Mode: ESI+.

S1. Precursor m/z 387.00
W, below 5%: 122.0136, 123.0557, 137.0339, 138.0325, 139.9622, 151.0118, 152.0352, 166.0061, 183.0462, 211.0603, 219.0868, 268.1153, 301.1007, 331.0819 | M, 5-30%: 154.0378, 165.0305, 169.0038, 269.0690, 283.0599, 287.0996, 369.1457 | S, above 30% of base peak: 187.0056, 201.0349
Reads as inorganic or metal-containing ion. A better scan would help confirm this.

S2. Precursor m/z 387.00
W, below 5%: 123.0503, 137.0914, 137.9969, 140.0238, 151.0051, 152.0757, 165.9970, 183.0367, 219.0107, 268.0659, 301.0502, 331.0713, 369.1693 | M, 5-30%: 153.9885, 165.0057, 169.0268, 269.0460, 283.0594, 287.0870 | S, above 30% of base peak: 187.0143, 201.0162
Reads as inorganic or metal-containing ion. A better scan would help confirm this.

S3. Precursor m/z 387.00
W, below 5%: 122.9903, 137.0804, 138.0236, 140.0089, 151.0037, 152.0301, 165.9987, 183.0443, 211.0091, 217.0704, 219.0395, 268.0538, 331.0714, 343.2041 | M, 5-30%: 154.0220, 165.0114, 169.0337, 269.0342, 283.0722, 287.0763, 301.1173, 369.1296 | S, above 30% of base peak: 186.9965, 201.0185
Reads as inorganic or metal-containing ion. A better scan would help confirm this.

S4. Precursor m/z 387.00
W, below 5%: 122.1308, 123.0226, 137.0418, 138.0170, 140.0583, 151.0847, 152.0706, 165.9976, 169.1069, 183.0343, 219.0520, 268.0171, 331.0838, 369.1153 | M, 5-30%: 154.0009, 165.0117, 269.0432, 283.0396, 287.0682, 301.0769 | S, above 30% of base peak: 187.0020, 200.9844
Reads as inorganic or metal-containing ion. A better scan would help confirm this.

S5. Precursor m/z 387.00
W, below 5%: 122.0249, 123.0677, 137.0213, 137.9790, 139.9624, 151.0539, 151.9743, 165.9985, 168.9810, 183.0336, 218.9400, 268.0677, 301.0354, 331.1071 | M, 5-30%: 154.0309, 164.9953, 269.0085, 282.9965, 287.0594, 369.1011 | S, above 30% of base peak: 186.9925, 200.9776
Reads as inorganic or metal-containing ion. A better scan would help confirm this.

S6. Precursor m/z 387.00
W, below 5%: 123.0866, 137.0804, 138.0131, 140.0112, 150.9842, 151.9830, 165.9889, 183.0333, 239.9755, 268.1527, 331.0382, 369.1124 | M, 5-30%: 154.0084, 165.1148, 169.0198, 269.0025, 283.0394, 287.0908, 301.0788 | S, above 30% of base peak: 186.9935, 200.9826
Reads as inorganic or metal-containing ion. A better scan would help confirm this.

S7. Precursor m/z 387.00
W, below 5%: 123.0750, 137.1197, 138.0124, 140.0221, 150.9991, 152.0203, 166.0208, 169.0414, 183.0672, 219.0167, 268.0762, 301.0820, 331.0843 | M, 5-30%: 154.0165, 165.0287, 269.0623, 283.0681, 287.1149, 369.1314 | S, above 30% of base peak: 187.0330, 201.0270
Reads as inorganic or metal-containing ion. A better scan would help confirm this.

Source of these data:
Source: Xenorhabdus nematophila
Mass spectrometer: LTQ Velos
Study design: Siderophores (desferrioxamines) were collected from Xenorhabdus nematophila and analysed by LC-MS/MS for molecular networking. The runs appear to be HPLC fractions of culture extracts, with no defined treatment groups.
Method: LTQ Velos LC-MS/MS
Project: desferrioxamine Xenorhabdus
